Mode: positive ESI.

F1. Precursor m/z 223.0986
101.950 10 | 112.988 9 "C4HO4+" | 120.917 8 | 121.031 33 | 128.067 13 | 141.931 9 | 149.024 100 "C8H5O3+ loss of C4H10O" | 149.114 8 | 150.026 24 | 150.961 9 | 155.972 10 | 158.083 11 | 164.981 9 | 170.963 9 | 177.009 8 | 177.952 13 | 179.065 8 | 197.045 12 | 200.951 10 | 206.095 11 | 207.118 9 | 216.956 9
Result: Ion formula C12H15O4+; adduct and structure open. A better scan would help confirm this. It comes off at 5.5 min.
Possible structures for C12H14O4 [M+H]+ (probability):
Diethyl phthalate, CCOC(=O)c1ccccc1C(=O)OCC, p=0.21
Monobutyl phthalate, CCCCOC(=O)c1ccccc1C(=O)O, p=0.10
other, p=0.69

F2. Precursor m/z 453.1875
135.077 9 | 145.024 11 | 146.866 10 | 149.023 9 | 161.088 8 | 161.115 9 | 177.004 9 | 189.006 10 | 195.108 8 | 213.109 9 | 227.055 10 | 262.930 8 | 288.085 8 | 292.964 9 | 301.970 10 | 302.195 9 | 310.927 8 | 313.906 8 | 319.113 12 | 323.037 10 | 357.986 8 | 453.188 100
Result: Ion formula C24H30NaO7+; adduct and structure open. This ion alone may not settle the call. It comes off at 5.7 min.

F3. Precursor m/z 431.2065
77.048 3 | 99.050 3 | 103.059 3 | 105.069 12 "C8H9+" | 106.081 3 | 107.084 3 | 109.102 4 | 111.043 6 "C6H7O2+" | 129.056 7 "C6H9O3+" | 133.065 100 "C9H9O+" | 133.100 3 | 134.068 16 | 135.082 3 | 151.074 13 | 180.918 3 | 288.905 3 | 297.129 8 "C22H17O+" | 298.134 3 | 332.926 3 | 335.084 3 | 336.908 3 | 386.218 3
Result: Ion C24H31O7+, likely [M+H]+ of C24H30O7; structure open. Class: Benzene and substituted derivatives. It comes off at 5.7 min.

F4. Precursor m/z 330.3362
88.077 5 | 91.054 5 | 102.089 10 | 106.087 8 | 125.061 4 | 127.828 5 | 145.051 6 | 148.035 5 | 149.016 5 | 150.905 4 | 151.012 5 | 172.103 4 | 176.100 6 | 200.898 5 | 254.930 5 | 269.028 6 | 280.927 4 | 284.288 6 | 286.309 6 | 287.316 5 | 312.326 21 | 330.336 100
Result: Tentative composition C20H44NO2+. It comes off at 6.6 min.

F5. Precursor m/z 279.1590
93.034 2 | 121.028 12 "C7H5O2+" | 122.032 2 | 149.024 100 "C8H5O3+" | 150.028 12 | 167.034 4 "C8H7O4+" | 218.104 3 | 233.134 3
Result: Ion C16H23O4+, likely [M+H]+ of C16H22O4; structure open. Class: Benzene and substituted derivatives. A better scan would help confirm this. It comes off at 7.2 min.
Possible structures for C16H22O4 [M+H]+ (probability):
Diisobutyl phthalate, CC(C)COC(=O)c1ccccc1C(=O)OCC(C)C, p=0.06
Octyl hydrogen phthalate, CCCCCCCCOC(=O)c1ccccc1C(=O)O, p=0.05
Dibutyl phthalate, CCCCOC(=O)c1ccccc1C(=O)OCCCC, p=0.03
other, p=0.86

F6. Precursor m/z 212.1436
92.053 10 | 93.061 21 | 103.054 11 "C8H7+" | 108.025 8 | 111.077 8 | 115.025 7 | 119.075 7 | 120.081 100 "C8H10N+ loss of C7H8" | 121.084 16 | 131.942 7 | 133.034 9 | 134.096 7 "C9H12N+ loss of C6H6" | 135.105 7 | 147.998 9 | 148.122 8 | 153.072 11 | 168.084 10 | 169.091 25 | 170.103 8 | 174.978 8 | 195.094 10 | 212.142 39 "C15H18N+ precursor"
Result: Ion C15H18N+, likely [M+H]+ of C15H17N; structure open. It comes off at 7.3 min.

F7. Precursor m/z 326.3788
77.041 2 | 91.054 3 | 95.086 3 | 97.102 3 "C7H13+" | 98.070 3 | 123.084 3 | 140.069 3 | 142.081 2 | 145.072 3 | 151.095 2 | 174.170 3 | 184.063 3 | 184.114 3 | 186.223 39 "C12H28N+" | 187.226 5 | 219.965 3 | 220.892 2 | 225.128 3 | 278.875 3 | 284.245 3 | 307.672 3 | 326.378 100 "C22H48N+ precursor"
Result: [M]+ of C22H48N; a weak lead is Didecyl-dimethylammonium, CCCCCCCCCC[N+](C)(C)CCCCCCCCCC or something close to it. Class: Organonitrogen compounds. It comes off at 7.4 min.
Possible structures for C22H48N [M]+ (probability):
Didecyl-dimethylammonium, CCCCCCCCCC[N+](C)(C)CCCCCCCCCC, p=0.57
other, p=0.43

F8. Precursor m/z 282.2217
91.056 7 "C7H7+" | 94.066 6 "C6H8N+" | 112.102 7 | 115.008 6 | 118.064 9 "C8H8N+" | 132.988 6 | 134.097 100 "C9H12N+" | 135.100 19 | 137.100 7 | 147.025 6 | 148.112 6 "C10H14N+" | 149.022 6 | 170.096 6 "C12H12N+" | 194.157 6 | 201.084 8 | 201.129 6 | 202.869 6 | 210.129 20 "C15H16N+ loss of C5H12" | 211.141 11 | 224.144 6 "C16H18N+ loss of C4H10" | 240.275 7 | 282.222 95 "C20H28N+ precursor"
Result: Ion C20H28N+, likely [M+H]+ of C20H27N; structure open. It comes off at 8.6 min.
Possible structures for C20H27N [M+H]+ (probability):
N-phenyl-4-(2,4,4-trimethylpentan-2-yl)aniline, CC(C)(C)CC(C)(C)c1ccc(Nc2ccccc2)cc1, p=0.30
DBDPA, CC(C)(C)c1ccc(Nc2ccc(C(C)(C)C)cc2)cc1, p=0.19
other, p=0.51

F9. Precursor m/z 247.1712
87.049 12 | 101.058 14 "C5H9O2+" | 103.055 12 "C8H7+" | 107.061 14 | 108.064 10 | 124.090 100 | 125.091 39 | 125.112 15 | 145.972 13 | 148.089 41 | 149.101 12 | 161.123 8 | 165.117 4 | 179.147 11 | 183.034 7 | 184.903 12 | 189.119 18 | 205.090 9 | 222.093 7 | 234.132 9
Result: Tentative composition C16H23O2+. It comes off at 9.4 min.

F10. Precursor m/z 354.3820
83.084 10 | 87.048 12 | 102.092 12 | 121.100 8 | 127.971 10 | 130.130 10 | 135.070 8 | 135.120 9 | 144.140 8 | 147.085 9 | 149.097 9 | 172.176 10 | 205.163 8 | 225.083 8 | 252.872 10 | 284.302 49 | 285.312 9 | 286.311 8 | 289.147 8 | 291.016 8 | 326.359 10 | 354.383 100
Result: Fragments with one fitting formula: 144.140 C8H18NO+, 83.084 C6H11+. It comes off at 9.9 min.

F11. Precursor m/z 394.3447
68.051 1 | 82.946 1 | 90.975 1 | 107.964 1 | 109.970 1 | 134.097 18 "C9H12N+" | 135.101 2 | 158.967 1 | 170.104 1 | 190.163 1 | 211.071 1 | 219.841 1 | 282.221 1 "C20H28N+" | 285.883 1 | 322.252 4 "C23H32N+ loss of C5H12" | 323.259 4 | 324.262 1 | 355.255 1 | 387.238 1 | 392.184 1 | 392.210 1 | 394.347 100 "C28H44N+ precursor"
Result: Tentatively DODPA, CC(C)(C)CC(C)(C)c1ccc(Nc2ccc(C(C)(C)CC(C)(C)C)cc2)cc1 (C28H43N, [M+H]+). A better scan would help confirm this. It comes off at 10.1 min.
Possible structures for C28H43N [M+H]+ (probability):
DODPA, CC(C)(C)CC(C)(C)c1ccc(Nc2ccc(C(C)(C)CC(C)(C)C)cc2)cc1, p=0.65
CCC(C)CC(C)(C)c1ccc(Nc2ccc(C(C)(C)CC(C)(C)C)cc2)cc1, p=0.05
other, p=0.30

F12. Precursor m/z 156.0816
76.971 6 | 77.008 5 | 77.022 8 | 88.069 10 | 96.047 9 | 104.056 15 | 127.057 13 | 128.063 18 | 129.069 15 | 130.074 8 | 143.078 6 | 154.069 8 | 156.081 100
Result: Tentative composition C11H10N+. It comes off at 10.5 min.

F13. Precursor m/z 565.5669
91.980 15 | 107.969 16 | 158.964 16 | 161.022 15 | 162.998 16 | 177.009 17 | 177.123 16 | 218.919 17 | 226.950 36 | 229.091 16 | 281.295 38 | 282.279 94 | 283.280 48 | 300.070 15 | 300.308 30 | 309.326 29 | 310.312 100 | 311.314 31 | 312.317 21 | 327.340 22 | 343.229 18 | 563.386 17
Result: Tentative composition C36H73N2O2+. The call may need more than this one scan. Much of the strong signal is not assigned to this ion. It comes off at 10.6 min.

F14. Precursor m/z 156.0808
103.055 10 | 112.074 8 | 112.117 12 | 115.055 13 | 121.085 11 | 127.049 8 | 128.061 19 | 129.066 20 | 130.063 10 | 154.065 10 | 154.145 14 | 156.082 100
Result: Tentative composition C11H10N+. It comes off at 11.2 min.

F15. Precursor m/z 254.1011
86.060 10 "C4H8NO+" | 87.045 88 "C4H7O2+" | 88.046 11 | 95.905 11 | 98.066 12 | 100.116 13 | 101.058 20 "C5H9O2+" | 102.099 10 | 103.059 11 | 112.076 33 "C6H10NO+" | 119.066 10 | 130.079 9 | 139.116 11 | 144.069 12 | 158.081 9 "C7H12NO3+ loss of C3H5NaO2" | 172.098 100 "C8H14NO3+ loss of C2H3NaO2" | 186.113 14 "C9H16NO3+ loss of CHNaO2" | 195.100 9 "C9H16NaO3+ loss of CHNO2" | 208.112 9 | 210.104 10 | 212.239 28 | 237.152 10
Result: Ion C10H17NNaO5+, likely [M+Na]+ of C10H17NO5; structure open. Class: Carboxylic acids and derivatives. A better scan would help confirm this. It comes off at 11.4 min.
Possible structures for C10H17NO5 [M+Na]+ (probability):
2-[acetyl(2-acetyloxyethyl)amino]ethyl acetate, CC(=O)OCCN(CCOC(C)=O)C(C)=O, p=0.37
other, p=0.63

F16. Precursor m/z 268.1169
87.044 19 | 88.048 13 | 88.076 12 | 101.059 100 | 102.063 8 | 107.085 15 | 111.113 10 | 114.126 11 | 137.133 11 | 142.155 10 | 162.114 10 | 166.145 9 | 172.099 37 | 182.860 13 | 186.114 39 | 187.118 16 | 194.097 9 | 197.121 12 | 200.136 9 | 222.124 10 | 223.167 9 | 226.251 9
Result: Candidate ion formulas, none certain: C13H18NO5+ (score 0.32, explains 55%). Fragments with one fitting formula: 88.076 C4H10NO+, 87.044 C4H7O2+. It comes off at 11.5 min.

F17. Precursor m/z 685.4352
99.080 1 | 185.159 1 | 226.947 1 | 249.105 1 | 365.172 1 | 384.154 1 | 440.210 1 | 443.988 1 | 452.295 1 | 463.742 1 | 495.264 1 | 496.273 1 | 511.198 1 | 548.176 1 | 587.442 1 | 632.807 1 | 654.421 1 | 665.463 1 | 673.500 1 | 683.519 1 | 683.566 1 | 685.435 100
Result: Ion formula C42H63NaO4P+; adduct and structure open. This ion alone may not settle the call. It comes off at 11.5 min.

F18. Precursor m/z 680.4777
147.119 8 | 195.061 8 | 327.072 7 | 425.865 8 | 439.204 22 "C26H32O4P+" | 440.199 9 "C25H31NO4P+" | 495.264 79 "C30H40O4P+" | 496.268 23 | 497.271 11 | 544.292 8 | 551.328 100 "C34H48O4P+" | 552.327 24 "C33H47NO4P+" | 553.342 12 "C34H50O4P+" | 607.388 51 "C38H56O4P+ loss of C4H11N" | 608.394 35 "C37H55NO4P+ loss of C5H12" | 649.452 7 | 663.455 47 "C42H64O4P+ loss of NH3" | 664.460 29 | 665.457 13 | 676.739 10 | 678.413 11 | 678.492 7
Result: Tentative composition C42H67NO4P+. A better scan would help confirm this. It comes off at 11.6 min.

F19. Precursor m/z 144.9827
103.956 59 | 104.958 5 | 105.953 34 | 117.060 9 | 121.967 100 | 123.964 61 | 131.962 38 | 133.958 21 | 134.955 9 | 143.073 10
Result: Reads as inorganic or metal-containing ion. It comes off at 11.8 min.

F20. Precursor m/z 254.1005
49.971 9 | 74.903 9 | 86.061 16 "C4H8NO+" | 86.986 11 | 87.045 100 "C4H7O2+" | 88.048 14 | 100.092 11 | 101.061 11 "C5H9O2+" | 101.081 12 | 102.064 9 | 112.074 17 "C4H11NNaO+" | 113.080 9 | 126.088 9 "C5H13NNaO+" | 131.010 9 | 153.127 10 | 158.084 9 | 172.097 91 "C8H14NO3+ loss of C2H3NaO2" | 173.100 10 | 184.078 9 | 207.831 9 | 208.098 10 | 212.237 18
Result: Tentative composition C10H17NNaO5+. It comes off at 11.9 min.

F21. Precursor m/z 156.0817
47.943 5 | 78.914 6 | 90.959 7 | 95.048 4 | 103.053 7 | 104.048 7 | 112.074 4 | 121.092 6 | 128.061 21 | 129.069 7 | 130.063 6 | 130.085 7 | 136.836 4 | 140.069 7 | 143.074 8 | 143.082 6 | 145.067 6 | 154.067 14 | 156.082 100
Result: Tentative composition C11H10N+. It comes off at 12.2 min.

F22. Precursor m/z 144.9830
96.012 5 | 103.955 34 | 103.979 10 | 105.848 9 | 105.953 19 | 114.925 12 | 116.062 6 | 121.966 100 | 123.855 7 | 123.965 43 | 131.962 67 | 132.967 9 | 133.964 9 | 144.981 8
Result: Reads as inorganic or metal-containing ion. It comes off at 12.3 min.

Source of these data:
MS platform: maXis
Method: RPLC positive mode, maXis impact HD
Run type: blank
Title: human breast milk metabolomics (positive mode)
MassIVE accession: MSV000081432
